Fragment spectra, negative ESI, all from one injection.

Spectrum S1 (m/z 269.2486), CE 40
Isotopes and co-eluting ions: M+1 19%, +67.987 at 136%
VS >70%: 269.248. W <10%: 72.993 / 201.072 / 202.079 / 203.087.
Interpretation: Ion formula probably C17H33O2-. Retention time: 0.4 min.

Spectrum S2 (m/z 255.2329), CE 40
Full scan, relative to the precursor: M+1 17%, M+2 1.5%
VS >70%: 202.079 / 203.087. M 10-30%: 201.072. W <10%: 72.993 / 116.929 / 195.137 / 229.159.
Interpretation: C16H31O2-; most likely C16H32O2 as [M-H]-. No structure assigned. Much of the strong signal is not assigned to this ion. Retention time: 0.4 min.

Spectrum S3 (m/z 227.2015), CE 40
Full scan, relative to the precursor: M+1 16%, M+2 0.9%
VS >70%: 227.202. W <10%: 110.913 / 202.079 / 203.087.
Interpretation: The ion is C14H27O2-. Retention time: 0.4 min.

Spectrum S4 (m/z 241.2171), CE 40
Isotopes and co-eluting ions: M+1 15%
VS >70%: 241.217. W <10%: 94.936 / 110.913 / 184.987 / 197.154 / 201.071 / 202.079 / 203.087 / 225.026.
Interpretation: C15H29O2-; most likely C15H30O2 as [M-H]-. No structure assigned. Retention time: 0.4 min.

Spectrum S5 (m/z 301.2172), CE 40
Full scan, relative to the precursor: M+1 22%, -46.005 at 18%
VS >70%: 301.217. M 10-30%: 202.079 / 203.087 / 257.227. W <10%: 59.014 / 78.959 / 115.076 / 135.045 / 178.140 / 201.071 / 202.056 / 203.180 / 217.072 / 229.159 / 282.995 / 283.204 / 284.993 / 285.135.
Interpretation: The ion is C20H29O2-. Retention time: 0.4 min.

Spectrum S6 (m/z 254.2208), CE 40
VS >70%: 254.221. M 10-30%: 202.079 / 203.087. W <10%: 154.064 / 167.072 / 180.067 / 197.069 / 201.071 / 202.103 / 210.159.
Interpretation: Ion formula probably C16H29O2-. What was isolated is the M+1 isotope of that ion. Retention time: 0.4 min.

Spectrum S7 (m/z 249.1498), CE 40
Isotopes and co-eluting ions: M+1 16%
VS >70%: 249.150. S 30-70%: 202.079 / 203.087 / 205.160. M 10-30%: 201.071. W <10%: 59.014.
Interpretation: C15H21O3-; most likely C15H22O3 as [M-H]-. No structure assigned. Retention time: 0.4 min.

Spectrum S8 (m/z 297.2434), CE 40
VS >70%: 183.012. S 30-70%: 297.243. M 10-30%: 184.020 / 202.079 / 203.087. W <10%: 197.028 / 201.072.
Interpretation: C18H33O3-; most likely C18H34O3 as [M-H]-. No structure assigned. The spectrum may be mixed. Retention time: 0.4 min.

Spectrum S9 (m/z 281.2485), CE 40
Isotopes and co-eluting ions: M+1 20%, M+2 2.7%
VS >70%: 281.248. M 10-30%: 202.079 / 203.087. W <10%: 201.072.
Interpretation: The ion is C18H33O2-. Retention time: 0.4 min.

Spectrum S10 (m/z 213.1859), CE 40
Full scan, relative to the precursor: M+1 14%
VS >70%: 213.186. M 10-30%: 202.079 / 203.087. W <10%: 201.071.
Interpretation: Ion formula probably C13H25O2-. Retention time: 0.4 min.

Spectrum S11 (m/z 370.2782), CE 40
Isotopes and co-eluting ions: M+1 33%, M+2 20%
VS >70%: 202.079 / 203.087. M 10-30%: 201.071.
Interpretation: Candidate ion formulas, none certain: C21H40NO2S- (85% of fragment height). Retention time: 0.4 min.

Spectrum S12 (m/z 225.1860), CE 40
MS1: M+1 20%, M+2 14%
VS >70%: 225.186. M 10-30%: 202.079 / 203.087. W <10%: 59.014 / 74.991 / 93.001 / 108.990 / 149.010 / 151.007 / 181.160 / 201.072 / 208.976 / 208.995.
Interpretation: The ion is C14H25O2-. Retention time: 0.4 min.

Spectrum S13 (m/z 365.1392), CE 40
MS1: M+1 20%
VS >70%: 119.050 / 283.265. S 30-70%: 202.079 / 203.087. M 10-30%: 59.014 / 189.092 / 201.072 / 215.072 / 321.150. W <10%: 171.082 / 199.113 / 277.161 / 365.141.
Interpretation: Ion formula probably C22H21O5-. (p = 0.87). Retention time: 0.4 min.
Annotated peaks: 365.141 = precursor; 321.150 = C21H21O3- (CO2 lost); 277.161 = C20H21O- (C2O4 lost); 215.072 = C13H11O3-; 199.113 = C14H15O-; 189.092 = C12H13O2-; 171.082 = C12H11O-; 119.050 = C8H7O-; 59.014 = C2H3O2-

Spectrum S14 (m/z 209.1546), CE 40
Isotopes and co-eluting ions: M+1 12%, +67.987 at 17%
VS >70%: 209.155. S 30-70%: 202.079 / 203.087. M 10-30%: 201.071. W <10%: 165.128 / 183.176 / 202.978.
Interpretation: The ion is C13H21O2-. Possibly formed in the source. Much of the strong signal is not assigned to this ion. Retention time: 0.4 min.

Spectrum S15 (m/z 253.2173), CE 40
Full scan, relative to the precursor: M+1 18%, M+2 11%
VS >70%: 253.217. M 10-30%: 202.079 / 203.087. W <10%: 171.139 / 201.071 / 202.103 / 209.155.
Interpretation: C16H29O2-; most likely C16H30O2 as [M-H]-. No structure assigned. Retention time: 0.4 min.

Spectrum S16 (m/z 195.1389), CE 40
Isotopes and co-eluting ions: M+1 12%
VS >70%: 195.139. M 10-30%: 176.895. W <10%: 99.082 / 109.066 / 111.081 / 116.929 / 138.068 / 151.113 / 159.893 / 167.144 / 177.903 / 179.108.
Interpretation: C12H19O2-; most likely C12H20O2 as [M-H]-. No structure assigned. (p = 0.84). Retention time: 0.4 min.
Annotated peaks: 195.139 = precursor; 179.108 = C11H15O2- (CH4 lost); 167.144 = C11H19O- (CO lost); 151.113 = C10H15O- (C2H4O lost); 138.068 = C8H10O2-•; 111.081 = C7H11O- (C5H8O lost); 109.066 = C7H9O- (C5H10O lost); 99.082 = C6H11O- (C6H8O lost)
Ranked candidates for C12H20O2 [M-H]-: CC1CC(=O)C(=CO)CC1C(C)(C)C (0.06); 4,5-ditert-butyl-3H-furan-2-one, CC(C)(C)C1=C(C(C)(C)C)OC(=O)C1 (0.04); 4,5-ditert-butylfuran-3-one, CC(C)(C)C1=C(C(C)(C)C)C(=O)CO1 (0.03); something else (0.87)

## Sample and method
Mass spectrometer: Thermo Orbitrap Exploris 120
Preparation in this study: Cells extracted with cold 80% methanol, sonicated, dried under nitrogen and reconstituted. HILIC ( Atlantis Premier BEH Z-HILIC) on Orbitrap Exploris 120, negative ESI, m/z 70-1050, MS2 HCD.
This injection: run type: pooled QC; material: Colon; chromatography: HILIC; Atlantis Premier BEH Z-HILIC Column (2.1 × 100 mm, 1.7 μm)
Study: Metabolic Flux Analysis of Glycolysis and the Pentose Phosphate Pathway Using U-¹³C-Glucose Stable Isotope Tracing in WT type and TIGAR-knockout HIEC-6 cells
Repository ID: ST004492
